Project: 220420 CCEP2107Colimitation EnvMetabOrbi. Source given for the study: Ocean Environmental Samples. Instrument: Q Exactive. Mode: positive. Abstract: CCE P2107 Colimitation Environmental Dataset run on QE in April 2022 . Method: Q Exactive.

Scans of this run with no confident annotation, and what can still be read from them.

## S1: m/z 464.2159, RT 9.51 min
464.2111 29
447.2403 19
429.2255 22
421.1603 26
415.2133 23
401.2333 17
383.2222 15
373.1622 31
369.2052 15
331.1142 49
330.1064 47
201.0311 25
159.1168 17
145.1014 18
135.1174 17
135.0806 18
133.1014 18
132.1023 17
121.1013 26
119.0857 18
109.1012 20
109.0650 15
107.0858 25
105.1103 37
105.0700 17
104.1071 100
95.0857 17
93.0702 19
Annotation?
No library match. Formula: undetermined. Low-mass fragments fit 121.1013 C9H13+, 107.0858 C8H11+, 104.1071 C5H14NO+.

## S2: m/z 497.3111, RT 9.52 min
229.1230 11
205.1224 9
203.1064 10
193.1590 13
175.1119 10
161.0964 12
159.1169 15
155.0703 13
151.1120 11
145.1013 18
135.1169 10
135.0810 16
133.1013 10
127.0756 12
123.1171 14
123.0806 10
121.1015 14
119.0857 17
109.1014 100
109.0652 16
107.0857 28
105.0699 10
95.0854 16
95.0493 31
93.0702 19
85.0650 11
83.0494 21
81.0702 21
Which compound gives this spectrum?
Main product ions: 109.1014 C8H13+, 95.0493 C6H7O+. C27H45O8+; most likely C27H44O8 as [M+H]+. No structure assigned. Estimated probability 0.83.

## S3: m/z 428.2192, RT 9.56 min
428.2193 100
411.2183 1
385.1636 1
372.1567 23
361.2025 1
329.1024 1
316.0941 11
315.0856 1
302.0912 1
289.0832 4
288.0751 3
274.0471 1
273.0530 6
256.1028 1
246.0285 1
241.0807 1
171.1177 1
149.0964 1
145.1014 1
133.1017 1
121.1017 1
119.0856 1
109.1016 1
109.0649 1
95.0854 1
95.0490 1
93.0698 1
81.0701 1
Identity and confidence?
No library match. Formula: undetermined. Losses from the precursor: C4H8 to 372.1567.

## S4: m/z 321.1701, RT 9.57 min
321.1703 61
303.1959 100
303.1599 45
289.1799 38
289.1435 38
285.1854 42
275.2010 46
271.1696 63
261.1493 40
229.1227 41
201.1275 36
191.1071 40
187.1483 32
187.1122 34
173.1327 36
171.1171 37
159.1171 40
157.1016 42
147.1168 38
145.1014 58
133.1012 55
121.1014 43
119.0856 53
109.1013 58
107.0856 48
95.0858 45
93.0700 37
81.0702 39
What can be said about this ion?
Ion formula C18H25O5+; adduct and structure open. Estimated probability 0.99.

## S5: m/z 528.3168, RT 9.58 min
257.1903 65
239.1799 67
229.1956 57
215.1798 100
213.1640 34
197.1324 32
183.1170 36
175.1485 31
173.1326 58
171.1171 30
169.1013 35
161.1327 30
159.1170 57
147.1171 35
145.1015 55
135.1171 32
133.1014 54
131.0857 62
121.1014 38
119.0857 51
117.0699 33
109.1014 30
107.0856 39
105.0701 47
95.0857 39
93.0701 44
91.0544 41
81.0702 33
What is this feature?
Tentative composition C27H46NO9+. Estimated probability 0.60.

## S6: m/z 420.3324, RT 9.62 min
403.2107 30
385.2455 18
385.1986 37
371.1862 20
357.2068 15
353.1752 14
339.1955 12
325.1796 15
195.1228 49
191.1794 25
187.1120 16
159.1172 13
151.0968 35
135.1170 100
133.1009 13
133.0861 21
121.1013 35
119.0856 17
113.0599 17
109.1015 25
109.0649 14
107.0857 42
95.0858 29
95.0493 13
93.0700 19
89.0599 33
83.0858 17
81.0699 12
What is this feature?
C22H46NO6+; most likely C22H42O6 as [M+NH4]+. No structure assigned. This scan alone may not settle the call. Estimated probability 0.85.

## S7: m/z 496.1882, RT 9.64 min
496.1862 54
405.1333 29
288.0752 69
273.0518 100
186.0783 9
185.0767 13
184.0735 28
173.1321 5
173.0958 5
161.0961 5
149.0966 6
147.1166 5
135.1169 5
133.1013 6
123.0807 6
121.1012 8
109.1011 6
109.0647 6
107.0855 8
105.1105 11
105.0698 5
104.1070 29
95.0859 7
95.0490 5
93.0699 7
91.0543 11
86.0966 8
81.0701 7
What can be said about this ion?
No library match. Formula: undetermined. Low-mass fragments fit 121.1012 C9H13+, 104.1070 C5H14NO+, 91.0543 C7H7+.

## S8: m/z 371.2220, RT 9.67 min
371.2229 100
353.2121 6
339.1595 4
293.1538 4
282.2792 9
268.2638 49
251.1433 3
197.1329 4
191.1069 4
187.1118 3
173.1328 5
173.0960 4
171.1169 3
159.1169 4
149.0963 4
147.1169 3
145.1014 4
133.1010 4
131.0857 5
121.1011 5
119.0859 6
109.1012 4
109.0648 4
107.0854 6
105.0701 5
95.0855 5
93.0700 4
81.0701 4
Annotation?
Assigned ions: 353.2121 C23H29O3+, 119.0859 C9H11+, 107.0854 C8H11+. Ion formula C23H31O4+; adduct and structure open.
